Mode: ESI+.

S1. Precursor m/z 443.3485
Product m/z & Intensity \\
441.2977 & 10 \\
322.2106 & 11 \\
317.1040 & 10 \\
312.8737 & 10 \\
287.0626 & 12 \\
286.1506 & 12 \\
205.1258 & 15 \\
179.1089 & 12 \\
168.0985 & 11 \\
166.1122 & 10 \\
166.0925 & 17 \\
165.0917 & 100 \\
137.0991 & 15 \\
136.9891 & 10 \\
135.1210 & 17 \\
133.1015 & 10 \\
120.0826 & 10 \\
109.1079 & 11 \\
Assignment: Fragments with one fitting formula: 133.1015 C10H13+. No confident formula. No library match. tR 11.0 min.

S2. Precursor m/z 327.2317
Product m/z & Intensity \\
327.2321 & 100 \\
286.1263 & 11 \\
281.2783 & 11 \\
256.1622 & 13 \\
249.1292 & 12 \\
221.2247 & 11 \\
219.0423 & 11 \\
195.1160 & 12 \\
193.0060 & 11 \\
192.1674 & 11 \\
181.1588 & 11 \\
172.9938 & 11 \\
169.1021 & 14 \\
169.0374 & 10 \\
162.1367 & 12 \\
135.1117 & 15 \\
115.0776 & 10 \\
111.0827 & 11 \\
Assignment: Tentative composition C22H31O2+. Much of the strong signal is not assigned to this ion. tR 11.5 min.

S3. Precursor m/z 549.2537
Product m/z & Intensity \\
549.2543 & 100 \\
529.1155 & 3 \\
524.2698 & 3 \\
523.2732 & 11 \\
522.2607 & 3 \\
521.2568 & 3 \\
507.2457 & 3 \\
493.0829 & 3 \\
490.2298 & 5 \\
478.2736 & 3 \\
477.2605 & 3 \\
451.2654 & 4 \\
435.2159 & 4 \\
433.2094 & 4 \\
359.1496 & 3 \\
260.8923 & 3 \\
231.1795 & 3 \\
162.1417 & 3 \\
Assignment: Precursor loses CO to 521.2568. No confident formula. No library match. tR 11.8 min.

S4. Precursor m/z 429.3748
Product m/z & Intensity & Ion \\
365.1816 & 8 &  \\
269.1966 & 9 &  \\
251.1809 & 11 &  \\
213.1591 & 8 &  \\
204.1513 & 7 &  \\
203.1436 & 21 & C14H19O+ \\
190.1337 & 21 &  \\
189.1290 & 69 &  \\
175.1111 & 14 & C12H15O+ \\
174.1051 & 9 &  \\
165.0896 & 7 & C10H13O2+ \\
159.0827 & 8 &  \\
157.0991 & 10 &  \\
150.1049 & 14 & C10H14O+• \\
149.0959 & 100 & C10H13O+ \\
147.1174 & 9 & C11H15+ \\
145.1031 & 7 &  \\
121.0668 & 9 &  \\
Assignment: Tentative composition C29H49O2+. A better scan would help confirm this. tR 9.2 min.

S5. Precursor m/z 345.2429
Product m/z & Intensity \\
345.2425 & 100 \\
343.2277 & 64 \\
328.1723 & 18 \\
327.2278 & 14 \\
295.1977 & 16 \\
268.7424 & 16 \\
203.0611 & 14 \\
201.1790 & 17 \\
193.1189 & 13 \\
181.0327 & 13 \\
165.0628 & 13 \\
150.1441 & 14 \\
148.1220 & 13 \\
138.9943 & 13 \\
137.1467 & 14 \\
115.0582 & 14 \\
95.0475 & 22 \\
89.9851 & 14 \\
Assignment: Tentative composition C22H33O3+. Much of the strong signal is not assigned to this ion. tR 9.4 min.

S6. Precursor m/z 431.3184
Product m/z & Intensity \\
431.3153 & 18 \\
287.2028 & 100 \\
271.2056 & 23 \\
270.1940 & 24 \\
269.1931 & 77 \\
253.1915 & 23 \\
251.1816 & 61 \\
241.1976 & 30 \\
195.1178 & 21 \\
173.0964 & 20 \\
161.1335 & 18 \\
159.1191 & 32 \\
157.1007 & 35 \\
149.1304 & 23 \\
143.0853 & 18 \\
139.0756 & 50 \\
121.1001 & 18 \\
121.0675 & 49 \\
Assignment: Tentative composition C27H43O4+. A better scan would help confirm this. Much of the strong signal is not assigned to this ion. tR 9.7 min.

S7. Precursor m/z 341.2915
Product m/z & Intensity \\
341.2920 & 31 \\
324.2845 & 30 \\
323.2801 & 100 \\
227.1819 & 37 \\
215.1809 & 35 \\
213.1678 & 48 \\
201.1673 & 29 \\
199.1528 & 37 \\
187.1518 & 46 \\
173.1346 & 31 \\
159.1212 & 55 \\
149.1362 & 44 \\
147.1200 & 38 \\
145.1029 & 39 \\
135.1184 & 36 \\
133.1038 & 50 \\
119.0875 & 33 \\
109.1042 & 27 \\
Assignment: Precursor loses H2O to 323.2801. No confident formula. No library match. tR 10.0 min.

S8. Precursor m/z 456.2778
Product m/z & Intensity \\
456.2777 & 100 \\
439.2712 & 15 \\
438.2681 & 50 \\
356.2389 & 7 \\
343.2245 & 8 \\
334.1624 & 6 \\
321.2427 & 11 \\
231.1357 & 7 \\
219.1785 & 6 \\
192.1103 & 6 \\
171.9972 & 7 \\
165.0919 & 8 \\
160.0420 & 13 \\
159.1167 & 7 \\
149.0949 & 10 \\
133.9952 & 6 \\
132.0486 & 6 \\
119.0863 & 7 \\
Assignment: Precursor loses H2O to 438.2681. Fragments with one fitting formula: 165.0919 C10H13O2+, 159.1167 C12H15+, 119.0863 C9H11+. No confident formula. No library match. tR 10.8 min.

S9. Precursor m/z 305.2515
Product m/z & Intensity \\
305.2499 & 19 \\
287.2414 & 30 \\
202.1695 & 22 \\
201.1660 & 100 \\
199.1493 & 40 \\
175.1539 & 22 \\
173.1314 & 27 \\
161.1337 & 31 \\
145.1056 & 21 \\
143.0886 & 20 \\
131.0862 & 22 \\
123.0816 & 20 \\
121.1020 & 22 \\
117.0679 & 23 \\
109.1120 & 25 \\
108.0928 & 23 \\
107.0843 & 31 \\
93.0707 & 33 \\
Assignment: Precursor loses H2O to 287.2414. Fragments with one fitting formula: 93.0707 C7H9+. No confident formula. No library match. tR 10.9 min.

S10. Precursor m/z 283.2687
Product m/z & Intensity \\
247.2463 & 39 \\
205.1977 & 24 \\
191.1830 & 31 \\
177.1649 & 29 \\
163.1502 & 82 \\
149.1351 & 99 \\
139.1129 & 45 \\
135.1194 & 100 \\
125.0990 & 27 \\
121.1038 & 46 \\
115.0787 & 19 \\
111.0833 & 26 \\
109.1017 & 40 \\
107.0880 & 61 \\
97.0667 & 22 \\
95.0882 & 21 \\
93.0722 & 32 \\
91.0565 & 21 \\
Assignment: Precursor loses 2 H2O to 247.2463. No confident formula. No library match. tR 10.3 min.

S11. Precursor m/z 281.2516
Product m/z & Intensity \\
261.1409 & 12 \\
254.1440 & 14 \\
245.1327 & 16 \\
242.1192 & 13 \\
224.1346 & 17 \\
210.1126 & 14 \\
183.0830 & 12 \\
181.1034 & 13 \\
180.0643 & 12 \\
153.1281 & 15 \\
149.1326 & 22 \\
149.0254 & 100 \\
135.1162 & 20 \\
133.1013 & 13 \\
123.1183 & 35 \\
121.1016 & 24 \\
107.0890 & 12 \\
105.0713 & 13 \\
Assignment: No confident formula. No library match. tR 10.7 min.

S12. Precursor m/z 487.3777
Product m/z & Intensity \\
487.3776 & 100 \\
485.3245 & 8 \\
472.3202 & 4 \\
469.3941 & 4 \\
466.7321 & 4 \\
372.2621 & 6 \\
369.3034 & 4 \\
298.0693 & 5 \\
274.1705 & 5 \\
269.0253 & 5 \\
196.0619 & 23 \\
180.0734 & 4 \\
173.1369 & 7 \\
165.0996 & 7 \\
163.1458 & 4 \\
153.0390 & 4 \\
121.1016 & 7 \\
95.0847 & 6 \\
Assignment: Fragments with one fitting formula: 121.1016 C9H13+. No confident formula. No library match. tR 9.2 min.

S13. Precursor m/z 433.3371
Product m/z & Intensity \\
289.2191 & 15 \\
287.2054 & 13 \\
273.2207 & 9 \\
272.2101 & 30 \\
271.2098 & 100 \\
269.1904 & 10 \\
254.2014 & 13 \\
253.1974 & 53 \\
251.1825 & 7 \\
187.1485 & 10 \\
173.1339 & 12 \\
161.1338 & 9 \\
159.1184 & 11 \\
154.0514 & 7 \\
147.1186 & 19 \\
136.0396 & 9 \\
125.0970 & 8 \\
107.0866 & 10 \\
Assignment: Fragments with one fitting formula: 125.0970 C8H13O+, 107.0866 C8H11+. No confident formula. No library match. tR 9.9 min.

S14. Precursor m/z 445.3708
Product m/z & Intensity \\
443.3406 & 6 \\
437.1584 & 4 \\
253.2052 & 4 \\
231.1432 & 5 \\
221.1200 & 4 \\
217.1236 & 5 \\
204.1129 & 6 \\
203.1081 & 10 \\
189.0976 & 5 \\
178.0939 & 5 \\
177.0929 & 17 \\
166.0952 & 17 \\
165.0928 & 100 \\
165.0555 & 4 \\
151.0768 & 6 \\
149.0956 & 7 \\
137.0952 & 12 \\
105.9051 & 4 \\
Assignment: The ion is C29H49O3+. A better scan would help confirm this. Much of the strong signal is not assigned to this ion. tR 11.3 min.

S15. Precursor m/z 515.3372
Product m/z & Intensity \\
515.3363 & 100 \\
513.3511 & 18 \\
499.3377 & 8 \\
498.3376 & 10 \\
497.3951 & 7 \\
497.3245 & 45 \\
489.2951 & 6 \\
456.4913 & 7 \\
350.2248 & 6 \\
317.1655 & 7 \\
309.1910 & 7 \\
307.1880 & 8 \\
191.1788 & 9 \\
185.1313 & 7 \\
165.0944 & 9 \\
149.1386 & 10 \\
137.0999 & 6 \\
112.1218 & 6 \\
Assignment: Tentative composition C29H48NaO6+. A better scan would help confirm this. tR 9.3 min.

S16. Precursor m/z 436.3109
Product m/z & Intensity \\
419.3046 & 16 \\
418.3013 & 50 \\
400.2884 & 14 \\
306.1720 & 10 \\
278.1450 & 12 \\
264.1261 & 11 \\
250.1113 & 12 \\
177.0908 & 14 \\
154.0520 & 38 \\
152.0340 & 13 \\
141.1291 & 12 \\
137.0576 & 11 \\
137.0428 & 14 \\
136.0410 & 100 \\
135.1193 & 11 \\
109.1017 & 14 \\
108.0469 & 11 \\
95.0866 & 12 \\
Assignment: Precursor loses H2O to 418.3013, 2 H2O to 400.2884. Fragments with one fitting formula: 109.1017 C8H13+, 95.0866 C7H11+. No confident formula. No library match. tR 10.7 min.

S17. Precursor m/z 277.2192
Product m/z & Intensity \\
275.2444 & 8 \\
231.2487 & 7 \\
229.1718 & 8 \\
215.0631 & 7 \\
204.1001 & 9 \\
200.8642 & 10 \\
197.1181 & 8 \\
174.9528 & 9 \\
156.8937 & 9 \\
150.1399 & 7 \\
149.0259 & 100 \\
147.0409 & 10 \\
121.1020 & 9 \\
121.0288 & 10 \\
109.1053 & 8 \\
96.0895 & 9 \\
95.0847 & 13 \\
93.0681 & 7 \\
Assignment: No confident formula. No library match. tR 11.2 min.

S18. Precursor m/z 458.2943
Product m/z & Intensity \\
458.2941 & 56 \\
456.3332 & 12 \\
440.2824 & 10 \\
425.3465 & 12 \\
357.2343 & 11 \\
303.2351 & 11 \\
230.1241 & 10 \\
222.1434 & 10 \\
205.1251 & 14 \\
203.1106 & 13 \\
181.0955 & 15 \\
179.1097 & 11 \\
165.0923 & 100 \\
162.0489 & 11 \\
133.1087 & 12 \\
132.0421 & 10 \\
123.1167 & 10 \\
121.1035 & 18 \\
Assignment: Precursor loses H2O to 440.2824. Fragments with one fitting formula: 123.1167 C9H15+. No confident formula. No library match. tR 10.6 min.

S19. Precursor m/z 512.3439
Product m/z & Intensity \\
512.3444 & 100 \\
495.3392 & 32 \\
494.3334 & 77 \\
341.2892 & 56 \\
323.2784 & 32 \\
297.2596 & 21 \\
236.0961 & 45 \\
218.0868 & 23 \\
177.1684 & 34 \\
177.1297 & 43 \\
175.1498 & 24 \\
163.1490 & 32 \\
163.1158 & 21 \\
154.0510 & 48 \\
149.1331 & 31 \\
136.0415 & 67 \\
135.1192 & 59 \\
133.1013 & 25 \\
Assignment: Precursor loses H2O to 494.3334. Fragments with one fitting formula: 163.1490 C12H19+, 149.1331 C11H17+, 133.1013 C10H13+. No confident formula. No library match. tR 9.9 min.

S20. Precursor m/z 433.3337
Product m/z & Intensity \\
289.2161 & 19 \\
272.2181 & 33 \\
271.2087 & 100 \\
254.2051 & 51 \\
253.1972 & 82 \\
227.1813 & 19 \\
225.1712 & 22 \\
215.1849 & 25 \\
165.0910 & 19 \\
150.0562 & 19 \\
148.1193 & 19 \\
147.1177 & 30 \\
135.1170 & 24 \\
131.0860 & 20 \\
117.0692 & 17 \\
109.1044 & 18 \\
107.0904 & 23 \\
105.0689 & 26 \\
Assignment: Tentative composition C27H45O4+. Much of the strong signal is not assigned to this ion. tR 9.5 min.

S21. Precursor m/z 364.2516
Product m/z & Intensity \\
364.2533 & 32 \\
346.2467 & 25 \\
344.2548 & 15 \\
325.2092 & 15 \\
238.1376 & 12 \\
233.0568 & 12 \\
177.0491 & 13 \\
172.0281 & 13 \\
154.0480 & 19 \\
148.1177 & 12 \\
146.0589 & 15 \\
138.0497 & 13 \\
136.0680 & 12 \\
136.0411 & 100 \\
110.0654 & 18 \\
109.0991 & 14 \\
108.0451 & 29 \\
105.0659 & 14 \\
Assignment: Tentative composition C21H34NO4+. A better scan would help confirm this. Much of the strong signal is not assigned to this ion. tR 11.2 min.

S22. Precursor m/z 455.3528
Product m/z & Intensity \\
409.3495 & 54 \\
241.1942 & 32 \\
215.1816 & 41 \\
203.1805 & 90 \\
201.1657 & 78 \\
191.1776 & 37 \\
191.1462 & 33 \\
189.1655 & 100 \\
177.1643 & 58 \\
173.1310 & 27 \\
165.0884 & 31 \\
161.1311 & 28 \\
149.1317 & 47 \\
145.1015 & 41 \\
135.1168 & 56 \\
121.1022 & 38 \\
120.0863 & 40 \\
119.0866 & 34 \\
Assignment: The ion is C30H47O3+. A better scan would help confirm this. tR 9.6 min.

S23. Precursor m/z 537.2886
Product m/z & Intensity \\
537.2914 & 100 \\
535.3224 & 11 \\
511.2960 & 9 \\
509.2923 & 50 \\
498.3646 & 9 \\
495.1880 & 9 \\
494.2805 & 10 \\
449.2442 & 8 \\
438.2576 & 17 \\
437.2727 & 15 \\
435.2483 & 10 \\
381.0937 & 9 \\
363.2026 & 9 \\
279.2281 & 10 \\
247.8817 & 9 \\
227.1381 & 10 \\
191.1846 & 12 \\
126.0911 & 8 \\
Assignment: Precursor loses CO to 509.2923, HNCO to 494.2805. No confident formula. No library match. tR 11.7 min.

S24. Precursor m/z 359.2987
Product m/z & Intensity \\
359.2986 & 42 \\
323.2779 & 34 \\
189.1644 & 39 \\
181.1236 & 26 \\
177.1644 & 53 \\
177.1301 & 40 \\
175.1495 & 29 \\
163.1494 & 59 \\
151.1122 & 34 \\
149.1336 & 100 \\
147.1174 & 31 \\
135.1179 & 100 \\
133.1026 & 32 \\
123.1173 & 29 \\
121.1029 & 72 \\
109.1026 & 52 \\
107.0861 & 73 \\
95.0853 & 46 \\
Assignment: Precursor loses 2 H2O to 323.2779. Fragments with one fitting formula: 151.1122 C10H15O+, 147.1174 C11H15+, 135.1179 C10H15+, 123.1173 C9H15+, 107.0861 C8H11+, 95.0853 C7H11+. No confident formula. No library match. tR 9.8 min.

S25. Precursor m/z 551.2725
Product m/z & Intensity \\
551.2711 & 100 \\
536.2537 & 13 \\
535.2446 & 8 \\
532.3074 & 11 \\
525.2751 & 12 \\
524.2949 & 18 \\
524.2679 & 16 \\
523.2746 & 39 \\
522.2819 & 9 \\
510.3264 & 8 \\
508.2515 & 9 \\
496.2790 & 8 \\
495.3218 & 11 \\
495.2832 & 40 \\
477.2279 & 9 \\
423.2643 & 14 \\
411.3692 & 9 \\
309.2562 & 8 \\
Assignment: Precursor loses CO to 523.2746. No confident formula. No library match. tR 10.9 min.

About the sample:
Source: Homo sapiens
Acquired on: maXis
Study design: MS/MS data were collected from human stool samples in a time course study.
Material: stool
Method: maXis instrument, MS/MS
Study: Human Stool Study from Human Stool
